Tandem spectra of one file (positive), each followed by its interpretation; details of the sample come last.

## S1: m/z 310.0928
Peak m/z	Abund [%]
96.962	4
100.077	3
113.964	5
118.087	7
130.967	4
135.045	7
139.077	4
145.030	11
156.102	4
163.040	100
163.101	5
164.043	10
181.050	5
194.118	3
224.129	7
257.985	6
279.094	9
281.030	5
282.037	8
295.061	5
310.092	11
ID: Best ion formula, uncertain: C14H16NO7+.
Peaks:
  135.045 = C8H7O2+ (loss of C6H9NO5)
  145.030 = C9H5O2+ (loss of C5H11NO5)
  163.040 = C9H7O3+ (loss of C5H9NO4)
  181.050 = C9H9O4+ (loss of C5H7NO3)
  310.092 = C14H16NO7+ (precursor)

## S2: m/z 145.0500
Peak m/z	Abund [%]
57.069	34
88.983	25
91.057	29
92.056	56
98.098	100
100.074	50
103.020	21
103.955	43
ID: Best ion formula, uncertain: C6H9O4+. Some main peaks are unassigned, so the spectrum may be mixed.

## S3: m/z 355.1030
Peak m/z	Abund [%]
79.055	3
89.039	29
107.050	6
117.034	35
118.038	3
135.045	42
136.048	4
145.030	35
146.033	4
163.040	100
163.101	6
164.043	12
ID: Likely Chlorogenic Acid, O=C(C=Cc1ccc(O)c(O)c1)OC1CC(O)(C(=O)O)CC(O)C1O (C16H18O9, [M+H]+). Likely class: Cinnamic acids and derivatives.
Chance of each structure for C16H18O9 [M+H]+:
  Chlorogenic Acid, O=C(C=Cc1ccc(O)c(O)c1)OC1CC(O)(C(=O)O)CC(O)C1O: 0.86
  Cryptochlorogenic acid, O=C(C=Cc1ccc(O)c(O)c1)OC1C(O)CC(O)(C(=O)O)CC1O: 0.04
  none of these: 0.10
Peaks:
  89.039 = C7H5+
  107.050 = C7H7O+
  117.034 = C8H5O+
  135.045 = C8H7O2+
  145.030 = C9H5O2+
  163.040 = C9H7O3+ caffeoyl acylium

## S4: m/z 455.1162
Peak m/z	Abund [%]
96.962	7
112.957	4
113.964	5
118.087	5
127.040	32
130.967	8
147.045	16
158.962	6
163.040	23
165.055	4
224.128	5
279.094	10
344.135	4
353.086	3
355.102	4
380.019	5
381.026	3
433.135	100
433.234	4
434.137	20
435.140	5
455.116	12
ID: Composition C18H24NaO12+; not identified further. A better scan would help confirm this. Some main peaks are unassigned, so the spectrum may be mixed.

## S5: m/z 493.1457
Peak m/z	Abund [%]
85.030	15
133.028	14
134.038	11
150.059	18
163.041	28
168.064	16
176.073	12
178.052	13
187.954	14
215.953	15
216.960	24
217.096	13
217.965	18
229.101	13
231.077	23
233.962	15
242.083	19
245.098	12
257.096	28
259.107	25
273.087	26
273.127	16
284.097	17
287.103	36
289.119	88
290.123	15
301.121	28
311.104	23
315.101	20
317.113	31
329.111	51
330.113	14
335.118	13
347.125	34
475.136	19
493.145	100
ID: Neutral losses: H2O to 475.136, C6H8O6 to 317.113. Tentative formulas, best first: C22H25N2O11+ (score 0.56, explains 96%). Top candidate: [M+H]+ of C22H24N2O11. Assuming C22H25N2O11+: main product ions: 475.136 C22H23N2O10+, 347.125 C17H19N2O6+, 311.104 C17H15N2O4+, 301.121 C16H17N2O4+, 289.119 C15H17N2O4+, 287.103 C15H15N2O4+, 273.127 C20H17O+, 273.087 C14H13N2O4+, 257.096 C19H13O+, 242.083 C14H12NO3+, 231.077 C12H11N2O3+, 229.101 C18H13+, 178.052 C9H8NO3+, 163.041 C9H7O3+, 133.028 C8H5O2+.

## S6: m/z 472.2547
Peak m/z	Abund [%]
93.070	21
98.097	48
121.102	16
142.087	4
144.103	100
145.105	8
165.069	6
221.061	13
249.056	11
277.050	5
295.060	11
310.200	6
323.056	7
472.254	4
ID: By mass alone: 121.102 C9H13+, 98.097 C6H12N+, 93.070 C7H9+. Tentative formulas, best first: C23H38NO9+ (score 0.31, explains 70%).

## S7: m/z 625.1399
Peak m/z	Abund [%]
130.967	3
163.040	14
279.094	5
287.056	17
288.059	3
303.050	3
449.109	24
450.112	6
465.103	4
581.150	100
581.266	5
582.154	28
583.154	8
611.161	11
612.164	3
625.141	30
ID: Tentatively Luteolin 7-glucuronide-3'-glucoside, O=C(O)C1OC(Oc2cc(O)c3c(=O)cc(-c4ccc(O)c(OC5OC(CO)C(O)C(O)C5O)c4)oc3c2)C(O)C(O)C1O or a related isomer (C27H28O17, [M+H]+). Likely class: Flavonoids. A better scan would help confirm this.
Chance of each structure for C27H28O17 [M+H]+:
  Luteolin 7-glucuronide-3'-glucoside, O=C(O)C1OC(Oc2cc(O)c3c(=O)cc(-c4ccc(O)c(OC5OC(CO)C(O)C(O)C5O)c4)oc3c2)C(O)C(O)C1O: 0.08
  Luteolin 4'-glucoside 7-galacturonide, O=C(O)C1OC(Oc2cc(O)c3c(=O)cc(-c4ccc(OC5OC(CO)C(O)C(O)C5O)c(O)c4)oc3c2)C(O)C(O)C1O: 0.06
  none of these: 0.86
Peaks:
  163.040 = C9H7O3+
  287.056 = C15H11O6+
  449.109 = C21H21O11+ (loss of C6H8O6)
  581.150 = C26H29O15+ (loss of CO2)
  625.141 = C27H29O17+ (precursor)

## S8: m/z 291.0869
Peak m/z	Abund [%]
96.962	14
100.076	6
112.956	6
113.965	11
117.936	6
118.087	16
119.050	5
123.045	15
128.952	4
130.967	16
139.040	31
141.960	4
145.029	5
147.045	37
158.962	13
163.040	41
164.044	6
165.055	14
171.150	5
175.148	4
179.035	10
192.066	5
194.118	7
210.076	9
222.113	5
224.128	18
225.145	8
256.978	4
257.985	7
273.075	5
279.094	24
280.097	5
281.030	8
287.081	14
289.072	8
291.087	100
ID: Composition C15H15O6+; not identified further.

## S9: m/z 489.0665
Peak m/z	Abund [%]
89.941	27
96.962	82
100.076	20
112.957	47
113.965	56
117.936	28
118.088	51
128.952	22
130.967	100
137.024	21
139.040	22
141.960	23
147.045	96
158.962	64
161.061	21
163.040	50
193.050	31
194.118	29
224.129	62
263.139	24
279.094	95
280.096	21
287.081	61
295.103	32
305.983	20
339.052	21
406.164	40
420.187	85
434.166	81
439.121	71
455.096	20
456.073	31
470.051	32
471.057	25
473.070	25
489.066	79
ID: Neutral losses: H2O to 471.057. By mass alone: 118.088 C5H12NO2+.

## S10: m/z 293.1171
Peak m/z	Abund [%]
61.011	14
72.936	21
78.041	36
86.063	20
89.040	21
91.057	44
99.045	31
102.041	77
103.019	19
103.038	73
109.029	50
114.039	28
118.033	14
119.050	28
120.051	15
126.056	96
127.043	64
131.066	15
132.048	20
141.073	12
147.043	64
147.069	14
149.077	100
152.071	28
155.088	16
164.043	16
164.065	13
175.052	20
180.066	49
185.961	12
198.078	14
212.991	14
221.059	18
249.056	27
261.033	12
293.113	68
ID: Neutral losses: C6H10O5 to 131.066. By mass alone: 103.038 C4H7O3+, 89.040 C7H5+.

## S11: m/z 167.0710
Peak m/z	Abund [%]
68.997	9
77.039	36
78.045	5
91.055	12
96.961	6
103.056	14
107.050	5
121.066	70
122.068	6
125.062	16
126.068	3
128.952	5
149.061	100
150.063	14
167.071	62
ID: C9H11O3+; most likely C9H10O3 as [M+H]+. No structure assigned.
Peaks:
  68.997 = C3HO2+ (loss of C6H10O)
  77.039 = C6H5+ (loss of C3H6O3)
  91.055 = C7H7+ (loss of C2H4O3)
  107.050 = C7H7O+ (loss of C2H4O2)
  121.066 = C8H9O+ (loss of CH2O2)
  149.061 = C9H9O2+ (loss of H2O)
  167.071 = C9H11O3+ (precursor)

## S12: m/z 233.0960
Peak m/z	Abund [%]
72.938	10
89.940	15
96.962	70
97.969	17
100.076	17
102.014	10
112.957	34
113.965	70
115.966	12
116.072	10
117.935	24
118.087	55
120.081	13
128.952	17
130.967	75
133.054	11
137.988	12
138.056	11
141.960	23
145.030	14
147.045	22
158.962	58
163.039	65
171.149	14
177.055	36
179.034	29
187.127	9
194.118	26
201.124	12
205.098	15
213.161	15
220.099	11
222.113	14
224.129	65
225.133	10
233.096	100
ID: By mass alone: 118.087 C5H12NO2+, 116.072 C5H10NO2+.

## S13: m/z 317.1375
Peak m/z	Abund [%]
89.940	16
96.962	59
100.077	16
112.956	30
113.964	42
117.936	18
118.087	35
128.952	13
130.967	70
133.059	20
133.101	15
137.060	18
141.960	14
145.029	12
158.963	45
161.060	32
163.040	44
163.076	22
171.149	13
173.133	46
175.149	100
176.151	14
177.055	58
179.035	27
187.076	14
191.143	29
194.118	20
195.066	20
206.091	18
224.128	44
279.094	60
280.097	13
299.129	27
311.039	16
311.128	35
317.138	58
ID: Composition C18H21O5+; not identified further. A better scan would help confirm this. Some main peaks are unassigned, so the spectrum may be mixed.

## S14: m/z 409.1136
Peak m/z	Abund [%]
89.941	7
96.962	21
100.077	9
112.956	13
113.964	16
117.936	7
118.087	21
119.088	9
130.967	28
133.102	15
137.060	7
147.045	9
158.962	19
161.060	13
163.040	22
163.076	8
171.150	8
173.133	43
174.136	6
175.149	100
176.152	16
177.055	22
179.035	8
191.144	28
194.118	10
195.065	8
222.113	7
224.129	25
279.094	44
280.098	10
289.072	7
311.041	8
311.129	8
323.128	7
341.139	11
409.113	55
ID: Composition C19H21O10+; not identified further. A better scan would help confirm this.

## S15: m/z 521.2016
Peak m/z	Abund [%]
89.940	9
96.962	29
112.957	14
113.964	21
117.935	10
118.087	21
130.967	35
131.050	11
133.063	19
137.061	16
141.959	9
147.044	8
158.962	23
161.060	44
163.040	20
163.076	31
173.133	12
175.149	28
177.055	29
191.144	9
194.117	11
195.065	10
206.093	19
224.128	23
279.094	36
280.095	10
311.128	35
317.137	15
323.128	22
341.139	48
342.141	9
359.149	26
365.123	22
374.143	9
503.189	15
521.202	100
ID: C26H33O11+; most likely C26H32O11 as [M+H]+. No structure assigned.
Chance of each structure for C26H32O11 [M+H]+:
  Dehydrodiconiferyl alcohol 4-O-beta-D-glucopyranoside, COc1cc(C2Oc3c(OC)cc(C=CCO)cc3C2CO)ccc1OC1OC(CO)C(O)C(O)C1O: 0.15
  Matairesinoside, COc1cc(CC2COC(=O)C2Cc2ccc(OC3OC(CO)C(O)C(O)C3O)c(OC)c2)ccc1O: 0.06
  CCC(OC1OC(CO)C(O)C(O)C1O)(C(=O)C=Cc1ccc(O)cc1)c1cc(OC)c(O)c(OC)c1: 0.03
  none of these: 0.76
Peaks:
  131.050 = C9H7O+
  137.061 = C8H9O2+
  147.044 = C9H7O2+
  161.060 = C10H9O2+
  163.040 = C9H7O3+
  163.076 = C10H11O2+
  173.133 = C13H17+
  175.149 = C13H19+
  177.055 = C10H9O3+
  191.144 = C13H19O+
  195.065 = C10H11O4+
  206.093 = C12H14O3+•
  311.128 = C19H19O4+
  323.128 = C20H19O4+ (loss of C6H14O7)
  341.139 = C20H21O5+ (loss of C6H12O6)
  359.149 = C20H23O6+ (loss of C6H10O5)
  365.123 = C18H21O8+ (loss of C8H12O3)
  521.202 = C26H33O11+ (precursor)

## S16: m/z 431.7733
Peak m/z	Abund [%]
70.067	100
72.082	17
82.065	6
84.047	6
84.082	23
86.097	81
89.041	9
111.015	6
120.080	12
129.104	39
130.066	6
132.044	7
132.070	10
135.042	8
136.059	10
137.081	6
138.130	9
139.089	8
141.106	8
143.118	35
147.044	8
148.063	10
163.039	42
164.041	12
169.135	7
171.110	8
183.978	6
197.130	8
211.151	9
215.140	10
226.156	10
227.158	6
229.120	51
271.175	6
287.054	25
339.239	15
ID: By mass alone: 130.066 C9H8N+, 129.104 C6H13N2O+, 86.097 C5H12N+, 84.082 C5H10N+, 72.082 C4H10N+. Often a marker: 86.097 (leucine or isoleucine immonium), 84.082 (lysine or pipecolate immonium); isomers are possible.
